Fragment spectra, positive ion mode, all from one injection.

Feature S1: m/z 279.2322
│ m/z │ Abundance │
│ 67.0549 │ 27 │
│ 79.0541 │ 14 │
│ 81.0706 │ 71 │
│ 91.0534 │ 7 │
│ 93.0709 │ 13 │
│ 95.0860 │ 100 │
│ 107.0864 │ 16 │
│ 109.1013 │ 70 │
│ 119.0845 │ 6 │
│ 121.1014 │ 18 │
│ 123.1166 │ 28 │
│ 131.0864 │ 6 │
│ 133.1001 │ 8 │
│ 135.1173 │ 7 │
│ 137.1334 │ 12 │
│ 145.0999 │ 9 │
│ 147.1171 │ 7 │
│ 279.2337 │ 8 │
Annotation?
Probably FA 18:3, C18H30O2, as [M+H]+. Estimated probability 0.82. It comes off at 493 s.
Fragment ions: 67.0549: C5H7+; 79.0541: C6H7+; 81.0706: C6H9+; 91.0534: C7H7+; 93.0709: C7H9+; 95.0860: C7H11+; 107.0864: C8H11+; 109.1013: C8H13+; 121.1014: C9H13+; 123.1166: C9H15+; 131.0864: C10H11+; 135.1173: C10H15+; 137.1334: C10H17+; 147.1171: C11H15+; 279.2337: C18H31O2+ (precursor)

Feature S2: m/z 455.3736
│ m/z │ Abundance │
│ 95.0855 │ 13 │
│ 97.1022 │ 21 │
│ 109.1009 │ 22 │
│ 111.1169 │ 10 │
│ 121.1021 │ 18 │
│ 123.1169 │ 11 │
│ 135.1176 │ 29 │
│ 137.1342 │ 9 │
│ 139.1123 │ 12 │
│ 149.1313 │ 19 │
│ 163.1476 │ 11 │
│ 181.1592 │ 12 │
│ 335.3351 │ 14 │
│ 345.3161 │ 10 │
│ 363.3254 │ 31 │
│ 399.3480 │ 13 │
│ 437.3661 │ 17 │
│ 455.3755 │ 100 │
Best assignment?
Tentative composition C27H51O5+. Estimated probability 0.78. It comes off at 504 s.
Fragment ions: 95.0855: C7H11+; 97.1022: C7H13+; 109.1009: C8H13+; 111.1169: C8H15+; 121.1021: C9H13+; 123.1169: C9H15+; 135.1176: C10H15+; 139.1123: C9H15O+; 163.1476: C12H19+; 181.1592: C12H21O+; 345.3161: C24H41O+; 363.3254: C24H43O2+; 399.3480: C24H47O4+; 455.3755: C27H51O5+ (precursor)

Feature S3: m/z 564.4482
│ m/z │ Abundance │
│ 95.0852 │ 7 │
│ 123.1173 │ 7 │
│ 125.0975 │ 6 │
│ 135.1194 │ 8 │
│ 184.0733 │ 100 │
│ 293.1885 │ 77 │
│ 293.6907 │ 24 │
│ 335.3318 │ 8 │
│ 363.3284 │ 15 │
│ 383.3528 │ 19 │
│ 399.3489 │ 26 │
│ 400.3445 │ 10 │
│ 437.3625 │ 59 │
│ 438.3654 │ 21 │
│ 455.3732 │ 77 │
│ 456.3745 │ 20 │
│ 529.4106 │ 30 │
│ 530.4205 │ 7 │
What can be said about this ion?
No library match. Formula: undetermined. Neutral losses: H2O + NH3 to 529.4106. Small ions: 123.1173 C9H15+, 95.0852 C7H11+. It comes off at 506 s.

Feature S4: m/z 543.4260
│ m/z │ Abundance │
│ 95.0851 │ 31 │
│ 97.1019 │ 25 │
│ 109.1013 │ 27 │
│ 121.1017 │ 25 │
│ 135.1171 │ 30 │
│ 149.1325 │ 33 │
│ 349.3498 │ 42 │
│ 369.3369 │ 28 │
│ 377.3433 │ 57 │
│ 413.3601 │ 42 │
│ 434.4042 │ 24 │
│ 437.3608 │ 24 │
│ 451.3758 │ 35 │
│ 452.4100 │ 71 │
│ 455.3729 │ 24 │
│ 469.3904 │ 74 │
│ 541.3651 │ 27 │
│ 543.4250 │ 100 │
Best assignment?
Tentative composition C31H59O7+. This ion alone may not settle the call. It comes off at 518 s.

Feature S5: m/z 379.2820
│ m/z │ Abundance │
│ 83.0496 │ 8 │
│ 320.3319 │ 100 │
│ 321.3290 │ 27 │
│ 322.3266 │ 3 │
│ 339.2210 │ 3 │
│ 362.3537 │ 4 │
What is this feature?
Tentative composition C21H40NaO4+. A better scan would help confirm this. Much of the strong signal is not assigned to this ion. It comes off at 519 s.

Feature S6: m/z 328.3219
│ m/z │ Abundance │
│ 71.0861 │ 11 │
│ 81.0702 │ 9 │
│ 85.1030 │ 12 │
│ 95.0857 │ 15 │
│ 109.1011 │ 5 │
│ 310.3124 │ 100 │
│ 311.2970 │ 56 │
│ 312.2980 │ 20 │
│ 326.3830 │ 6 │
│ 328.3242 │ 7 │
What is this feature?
Composition C20H42NO2+; not identified further. It comes off at 524 s.

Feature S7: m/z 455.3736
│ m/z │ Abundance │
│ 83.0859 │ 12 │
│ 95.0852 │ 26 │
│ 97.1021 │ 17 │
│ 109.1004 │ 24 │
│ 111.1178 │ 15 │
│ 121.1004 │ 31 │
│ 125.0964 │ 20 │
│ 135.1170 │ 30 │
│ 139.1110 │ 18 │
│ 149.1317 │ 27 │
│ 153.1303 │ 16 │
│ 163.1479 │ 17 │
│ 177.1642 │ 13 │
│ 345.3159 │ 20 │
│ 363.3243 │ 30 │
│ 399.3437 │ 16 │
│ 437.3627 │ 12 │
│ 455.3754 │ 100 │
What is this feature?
Tentative composition C27H51O5+. Estimated probability 0.78. It comes off at 528 s.
Fragment ions: 83.0859: C6H11+; 95.0852: C7H11+; 97.1021: C7H13+; 109.1004: C8H13+; 111.1178: C8H15+; 121.1004: C9H13+; 125.0964: C8H13O+; 135.1170: C10H15+; 139.1110: C9H15O+; 149.1317: C11H17+; 163.1479: C12H19+; 177.1642: C13H21+; 345.3159: C24H41O+; 437.3627: C27H49O4+; 455.3754: C27H51O5+ (precursor)

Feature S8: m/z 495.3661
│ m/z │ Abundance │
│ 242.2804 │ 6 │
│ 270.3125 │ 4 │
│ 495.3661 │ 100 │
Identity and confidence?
Composition C27H52NaO6+; not identified further. This ion alone may not settle the call. It comes off at 529 s.

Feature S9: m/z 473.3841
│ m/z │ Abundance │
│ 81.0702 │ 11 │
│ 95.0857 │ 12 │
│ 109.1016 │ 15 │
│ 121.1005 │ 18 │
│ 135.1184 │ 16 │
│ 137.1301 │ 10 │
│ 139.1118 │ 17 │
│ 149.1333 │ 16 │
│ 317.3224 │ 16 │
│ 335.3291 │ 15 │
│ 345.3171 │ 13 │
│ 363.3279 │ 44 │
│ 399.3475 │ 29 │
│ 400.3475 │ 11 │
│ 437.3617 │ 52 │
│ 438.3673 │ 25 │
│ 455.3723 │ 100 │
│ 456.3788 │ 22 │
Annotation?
Tentatively the lipid MG 24:1;O2 (C27H52O6, [M+H]+). Estimated probability 0.52. It comes off at 529 s.
Fragment ions: 81.0702: C6H9+; 95.0857: C7H11+; 109.1016: C8H13+; 121.1005: C9H13+; 139.1118: C9H15O+; 149.1333: C11H17+; 399.3475: C24H47O4+; 437.3617: C27H49O4+; 455.3723: C27H51O5+

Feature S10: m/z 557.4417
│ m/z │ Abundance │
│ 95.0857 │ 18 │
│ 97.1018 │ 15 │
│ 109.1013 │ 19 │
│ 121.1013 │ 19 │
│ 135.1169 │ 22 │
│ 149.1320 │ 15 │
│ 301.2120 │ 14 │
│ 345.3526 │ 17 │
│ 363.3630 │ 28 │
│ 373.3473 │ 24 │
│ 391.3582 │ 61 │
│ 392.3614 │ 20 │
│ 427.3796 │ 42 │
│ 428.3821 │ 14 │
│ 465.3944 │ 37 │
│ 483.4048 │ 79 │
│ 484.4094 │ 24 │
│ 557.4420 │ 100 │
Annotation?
Tentative composition C32H61O7+. Estimated probability 0.56. It comes off at 535 s.
Fragment ions: 95.0857: C7H11+; 97.1018: C7H13+; 109.1013: C8H13+; 121.1013: C9H13+; 135.1169: C10H15+; 149.1320: C11H17+; 345.3526: C25H45+; 363.3630: C25H47O+; 391.3582: C26H47O2+; 427.3796: C26H51O4+; 465.3944: C29H53O4+; 483.4048: C29H55O5+; 557.4420: C32H61O7+ (precursor)

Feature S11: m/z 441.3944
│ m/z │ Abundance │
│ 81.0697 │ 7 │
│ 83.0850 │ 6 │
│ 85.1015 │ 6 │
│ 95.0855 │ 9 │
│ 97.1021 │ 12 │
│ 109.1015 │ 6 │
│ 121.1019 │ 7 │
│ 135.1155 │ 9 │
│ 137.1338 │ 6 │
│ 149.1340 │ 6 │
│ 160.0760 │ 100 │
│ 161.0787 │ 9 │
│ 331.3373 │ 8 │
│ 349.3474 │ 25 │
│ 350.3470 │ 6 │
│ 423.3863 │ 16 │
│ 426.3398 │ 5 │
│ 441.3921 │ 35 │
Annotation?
Composition C27H53O4+; not identified further. A better scan would help confirm this. Much of the strong signal is not assigned to this ion. It comes off at 538 s.

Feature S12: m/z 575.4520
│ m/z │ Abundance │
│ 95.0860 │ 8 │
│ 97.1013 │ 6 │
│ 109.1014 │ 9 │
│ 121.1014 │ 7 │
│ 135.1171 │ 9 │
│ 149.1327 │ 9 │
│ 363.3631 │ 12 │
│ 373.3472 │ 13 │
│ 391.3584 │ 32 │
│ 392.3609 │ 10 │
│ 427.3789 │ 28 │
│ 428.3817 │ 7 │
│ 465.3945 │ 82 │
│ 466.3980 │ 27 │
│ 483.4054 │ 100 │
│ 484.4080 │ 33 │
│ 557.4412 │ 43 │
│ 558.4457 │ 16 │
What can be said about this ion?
Tentatively bis[(2S)-2,3-dihydroxypropyl] hexacosanedioate, O=C(CCCCCCCCCCCCCCCCCCCCCCCCC(=O)OCC(O)CO)OCC(O)CO or a related isomer (C32H62O8, [M+H]+). Likely class: Glycerolipids. Estimated probability 0.51. It comes off at 540 s.
Fragment ions: 95.0860: C7H11+; 97.1013: C7H13+; 109.1014: C8H13+; 121.1014: C9H13+; 135.1171: C10H15+; 149.1327: C11H17+; 363.3631: C25H47O+; 427.3789: C26H51O4+; 465.3945: C29H53O4+; 483.4054: C29H55O5+; 557.4412: C32H61O7+
Chance of each structure for C32H62O8 [M+H]+: 0.51 bis[(2S)-2,3-dihydroxypropyl] hexacosanedioate, O=C(CCCCCCCCCCCCCCCCCCCCCCCCC(=O)OCC(O)CO)OCC(O)CO; 0.03 O=C(CCCCCCCCCCCCCCCCCCCCCCCCC(=O)OC(CO)CO)OC(CO)CO (in silico); 0.46 none of these

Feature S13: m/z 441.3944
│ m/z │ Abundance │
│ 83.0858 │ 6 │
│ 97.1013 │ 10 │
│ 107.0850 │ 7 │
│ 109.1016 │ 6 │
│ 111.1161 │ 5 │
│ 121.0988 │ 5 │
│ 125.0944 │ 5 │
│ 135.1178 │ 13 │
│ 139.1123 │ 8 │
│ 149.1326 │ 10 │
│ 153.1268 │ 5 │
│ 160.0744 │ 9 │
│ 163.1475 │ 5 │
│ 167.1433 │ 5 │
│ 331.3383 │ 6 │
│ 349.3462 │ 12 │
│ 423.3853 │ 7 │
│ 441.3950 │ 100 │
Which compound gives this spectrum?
Tentatively the lipid MG 24:1 (C27H52O4, [M+H]+). Estimated probability 0.65. It comes off at 540 s.
Fragment ions: 83.0858: C6H11+; 97.1013: C7H13+; 107.0850: C8H11+; 109.1016: C8H13+; 111.1161: C8H15+; 135.1178: C10H15+; 139.1123: C9H15O+; 149.1326: C11H17+; 153.1268: C10H17O+; 163.1475: C12H19+; 167.1433: C11H19O+; 349.3462: C24H45O+; 423.3853: C27H51O3+; 441.3950: C27H53O4+ (precursor)

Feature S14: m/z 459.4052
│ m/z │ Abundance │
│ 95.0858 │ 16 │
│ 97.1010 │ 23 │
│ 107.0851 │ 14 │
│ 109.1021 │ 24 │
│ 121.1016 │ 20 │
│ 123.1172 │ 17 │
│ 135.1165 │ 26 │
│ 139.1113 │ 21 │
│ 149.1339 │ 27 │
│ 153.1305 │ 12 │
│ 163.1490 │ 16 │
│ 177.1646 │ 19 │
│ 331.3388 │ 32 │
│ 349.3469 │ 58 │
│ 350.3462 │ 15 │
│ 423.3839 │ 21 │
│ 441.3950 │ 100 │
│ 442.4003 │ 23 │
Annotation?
Tentatively the lipid MG 24:0;O (C27H54O5, [M+H]+). Estimated probability 0.67. It comes off at 545 s.
Fragment ions: 95.0858: C7H11+; 97.1010: C7H13+; 107.0851: C8H11+; 109.1021: C8H13+; 121.1016: C9H13+; 123.1172: C9H15+; 135.1165: C10H15+; 139.1113: C9H15O+; 163.1490: C12H19+; 177.1646: C13H21+; 349.3469: C24H45O+; 423.3839: C27H51O3+; 441.3950: C27H53O4+

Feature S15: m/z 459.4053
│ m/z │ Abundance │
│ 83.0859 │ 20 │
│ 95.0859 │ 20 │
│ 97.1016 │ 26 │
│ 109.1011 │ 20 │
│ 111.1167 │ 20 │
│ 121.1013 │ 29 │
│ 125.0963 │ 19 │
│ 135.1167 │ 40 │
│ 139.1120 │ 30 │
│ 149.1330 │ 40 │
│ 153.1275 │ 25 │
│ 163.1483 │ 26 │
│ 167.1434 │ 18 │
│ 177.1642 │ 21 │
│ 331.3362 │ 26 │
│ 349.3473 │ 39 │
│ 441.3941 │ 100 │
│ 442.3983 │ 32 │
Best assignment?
Tentatively the lipid MG 24:0;O (C27H54O5, [M+H]+). Estimated probability 0.68. It comes off at 548 s.
Fragment ions: 83.0859: C6H11+; 95.0859: C7H11+; 97.1016: C7H13+; 109.1011: C8H13+; 111.1167: C8H15+; 121.1013: C9H13+; 125.0963: C8H13O+; 135.1167: C10H15+; 139.1120: C9H15O+; 149.1330: C11H17+; 153.1275: C10H17O+; 163.1483: C12H19+; 167.1434: C11H19O+; 177.1642: C13H21+; 331.3362: C24H43+; 349.3473: C24H45O+; 441.3941: C27H53O4+

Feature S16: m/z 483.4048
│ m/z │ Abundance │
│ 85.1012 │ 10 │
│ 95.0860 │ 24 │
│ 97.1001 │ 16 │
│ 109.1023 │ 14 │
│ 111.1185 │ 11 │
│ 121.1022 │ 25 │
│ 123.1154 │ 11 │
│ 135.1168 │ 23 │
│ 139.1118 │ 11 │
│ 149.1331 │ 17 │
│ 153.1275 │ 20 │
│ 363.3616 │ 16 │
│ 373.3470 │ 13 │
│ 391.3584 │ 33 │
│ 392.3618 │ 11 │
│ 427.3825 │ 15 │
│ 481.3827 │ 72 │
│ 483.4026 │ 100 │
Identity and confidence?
Tentative composition C29H55O5+. A better scan would help confirm this. Estimated probability 0.72. It comes off at 556 s.
Fragment ions: 85.1012: C6H13+; 95.0860: C7H11+; 109.1023: C8H13+; 121.1022: C9H13+; 135.1168: C10H15+; 139.1118: C9H15O+; 149.1331: C11H17+; 153.1275: C10H17O+; 363.3616: C25H47O+; 373.3470: C26H45O+; 391.3584: C26H47O2+; 483.4026: C29H55O5+ (precursor)
Chance of each structure for C29H54O5 [M+H]+: 0.10 O=C1CCCCCCCCCCCCCCCCCCCCCCCCC(=O)OC(CO)CO1 (in silico); 0.90 none of these

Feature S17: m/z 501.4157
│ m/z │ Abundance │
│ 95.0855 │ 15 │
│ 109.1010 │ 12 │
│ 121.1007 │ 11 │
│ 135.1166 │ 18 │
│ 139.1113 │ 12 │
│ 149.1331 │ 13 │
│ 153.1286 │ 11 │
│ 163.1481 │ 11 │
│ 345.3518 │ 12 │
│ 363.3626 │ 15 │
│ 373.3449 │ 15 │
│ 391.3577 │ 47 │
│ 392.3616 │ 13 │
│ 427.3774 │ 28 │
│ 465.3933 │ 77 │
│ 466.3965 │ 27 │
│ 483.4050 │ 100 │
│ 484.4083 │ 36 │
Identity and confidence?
Tentatively the lipid MG 26:1;O2 (C29H56O6, [M+H]+). Estimated probability 0.64. It comes off at 560 s.
Fragment ions: 95.0855: C7H11+; 109.1010: C8H13+; 121.1007: C9H13+; 135.1166: C10H15+; 139.1113: C9H15O+; 149.1331: C11H17+; 153.1286: C10H17O+; 163.1481: C12H19+; 363.3626: C25H47O+; 391.3577: C26H47O2+; 427.3774: C26H51O4+; 465.3933: C29H53O4+; 483.4050: C29H55O5+

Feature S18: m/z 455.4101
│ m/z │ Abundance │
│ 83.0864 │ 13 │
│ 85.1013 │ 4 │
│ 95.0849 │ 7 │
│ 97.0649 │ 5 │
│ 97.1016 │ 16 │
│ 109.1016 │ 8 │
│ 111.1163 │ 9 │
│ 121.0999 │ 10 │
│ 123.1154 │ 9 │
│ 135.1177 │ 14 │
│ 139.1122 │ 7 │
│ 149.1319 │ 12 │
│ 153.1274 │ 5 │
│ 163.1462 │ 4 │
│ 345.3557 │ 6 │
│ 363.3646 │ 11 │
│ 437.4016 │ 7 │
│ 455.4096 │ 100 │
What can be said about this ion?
Tentatively the lipid MG 25:1 (C28H54O4, [M+H]+). Estimated probability 0.84. It comes off at 566 s.
Fragment ions: 83.0864: C6H11+; 85.1013: C6H13+; 95.0849: C7H11+; 97.0649: C6H9O+; 97.1016: C7H13+; 109.1016: C8H13+; 111.1163: C8H15+; 135.1177: C10H15+; 139.1122: C9H15O+; 149.1319: C11H17+; 153.1274: C10H17O+; 455.4096: C28H55O4+ (precursor)

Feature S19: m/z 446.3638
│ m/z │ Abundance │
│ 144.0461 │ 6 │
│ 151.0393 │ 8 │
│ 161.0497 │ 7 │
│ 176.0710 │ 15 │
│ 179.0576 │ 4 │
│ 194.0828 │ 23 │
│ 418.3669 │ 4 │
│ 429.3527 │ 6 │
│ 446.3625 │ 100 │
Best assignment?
Tentative composition C28H48NO3+. A better scan would help confirm this. It comes off at 569 s.

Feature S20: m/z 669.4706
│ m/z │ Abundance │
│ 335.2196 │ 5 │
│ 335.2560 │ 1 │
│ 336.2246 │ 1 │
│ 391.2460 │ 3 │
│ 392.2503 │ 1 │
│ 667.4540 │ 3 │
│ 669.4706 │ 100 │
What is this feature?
Tentative composition C39H66NaO7+. It comes off at 572 s.
Fragment ions: 335.2196: C18H32NaO4+; 335.2560: C19H36NaO3+; 391.2460: C21H36NaO5+; 669.4706: C39H66NaO7+ (precursor)

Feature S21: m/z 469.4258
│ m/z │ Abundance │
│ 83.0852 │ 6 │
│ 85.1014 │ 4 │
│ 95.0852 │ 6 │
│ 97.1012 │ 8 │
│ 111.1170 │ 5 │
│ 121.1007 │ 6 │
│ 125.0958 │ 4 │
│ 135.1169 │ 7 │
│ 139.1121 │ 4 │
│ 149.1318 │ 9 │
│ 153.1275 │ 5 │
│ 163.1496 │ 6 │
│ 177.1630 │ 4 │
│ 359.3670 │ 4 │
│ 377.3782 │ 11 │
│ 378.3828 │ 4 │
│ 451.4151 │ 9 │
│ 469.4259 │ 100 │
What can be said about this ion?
Tentatively the lipid MG 26:1 (C29H56O4, [M+H]+). Estimated probability 0.60. It comes off at 576 s.
Fragment ions: 83.0852: C6H11+; 85.1014: C6H13+; 95.0852: C7H11+; 97.1012: C7H13+; 111.1170: C8H15+; 121.1007: C9H13+; 125.0958: C8H13O+; 135.1169: C10H15+; 139.1121: C9H15O+; 149.1318: C11H17+; 153.1275: C10H17O+; 359.3670: C26H47+; 377.3782: C26H49O+; 451.4151: C29H55O3+; 469.4259: C29H57O4+ (precursor)

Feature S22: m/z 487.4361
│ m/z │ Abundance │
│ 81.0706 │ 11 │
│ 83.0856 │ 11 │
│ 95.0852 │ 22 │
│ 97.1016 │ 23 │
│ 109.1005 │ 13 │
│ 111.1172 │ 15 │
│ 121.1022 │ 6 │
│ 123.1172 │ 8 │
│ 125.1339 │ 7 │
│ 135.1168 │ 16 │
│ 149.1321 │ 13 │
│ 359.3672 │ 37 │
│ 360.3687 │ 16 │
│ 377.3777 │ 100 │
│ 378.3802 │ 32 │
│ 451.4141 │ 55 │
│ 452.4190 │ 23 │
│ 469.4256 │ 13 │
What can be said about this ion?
Tentatively the lipid MG 26:0;O (C29H58O5, [M+H]+). Estimated probability 0.84. It comes off at 580 s.
Fragment ions: 81.0706: C6H9+; 83.0856: C6H11+; 95.0852: C7H11+; 97.1016: C7H13+; 109.1005: C8H13+; 111.1172: C8H15+; 121.1022: C9H13+; 123.1172: C9H15+; 135.1168: C10H15+; 149.1321: C11H17+; 359.3672: C26H47+; 377.3777: C26H49O+; 451.4141: C29H55O3+; 469.4256: C29H57O4+

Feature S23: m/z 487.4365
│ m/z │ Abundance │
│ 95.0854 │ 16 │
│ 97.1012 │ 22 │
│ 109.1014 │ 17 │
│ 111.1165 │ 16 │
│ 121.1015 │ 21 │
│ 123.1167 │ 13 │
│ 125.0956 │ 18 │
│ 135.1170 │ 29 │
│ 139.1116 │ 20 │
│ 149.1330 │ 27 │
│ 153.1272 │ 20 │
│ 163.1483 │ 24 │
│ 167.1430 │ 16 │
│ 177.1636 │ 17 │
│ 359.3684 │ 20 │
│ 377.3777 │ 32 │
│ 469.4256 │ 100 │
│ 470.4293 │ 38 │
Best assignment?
Probably MG 26:0;O, C29H58O5, as [M+H]+. Estimated probability 0.80. It comes off at 584 s.
Fragment ions: 95.0854: C7H11+; 97.1012: C7H13+; 109.1014: C8H13+; 111.1165: C8H15+; 121.1015: C9H13+; 123.1167: C9H15+; 125.0956: C8H13O+; 135.1170: C10H15+; 139.1116: C9H15O+; 149.1330: C11H17+; 153.1272: C10H17O+; 163.1483: C12H19+; 167.1430: C11H19O+; 177.1636: C13H21+; 359.3684: C26H47+; 377.3777: C26H49O+; 469.4256: C29H57O4+

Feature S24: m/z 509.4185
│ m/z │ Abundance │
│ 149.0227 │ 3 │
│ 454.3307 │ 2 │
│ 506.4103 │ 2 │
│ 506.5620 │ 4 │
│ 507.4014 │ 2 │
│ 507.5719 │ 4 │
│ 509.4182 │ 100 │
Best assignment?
Composition C29H58NaO5+; not identified further. This ion alone may not settle the call. It comes off at 586 s.

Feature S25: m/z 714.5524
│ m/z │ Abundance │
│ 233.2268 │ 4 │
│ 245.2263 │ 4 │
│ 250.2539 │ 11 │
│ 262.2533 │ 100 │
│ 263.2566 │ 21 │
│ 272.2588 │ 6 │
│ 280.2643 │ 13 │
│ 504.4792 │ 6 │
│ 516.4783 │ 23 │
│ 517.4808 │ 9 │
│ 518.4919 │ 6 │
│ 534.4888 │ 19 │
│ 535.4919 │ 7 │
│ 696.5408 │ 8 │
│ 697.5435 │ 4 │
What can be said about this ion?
Tentatively the lipid HexCer 34:2;O3 (C40H75NO9, [M+H]+). Estimated probability 0.53. It comes off at 597 s.
Fragment ions: 233.2268: C17H29+; 245.2263: C18H29+; 250.2539: C17H32N+; 262.2533: C18H32N+; 272.2588: C16H34NO2+; 280.2643: C18H34NO+; 504.4792: C33H62NO2+; 516.4783: C34H62NO2+; 518.4919: C34H64NO2+; 534.4888: C34H64NO3+; 696.5408: C40H74NO8+

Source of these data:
Source given for the study: food metagenome
Mass spectrometer: maXis
Material: black chia seeds
Project: GFOP - subsets - Qemistree
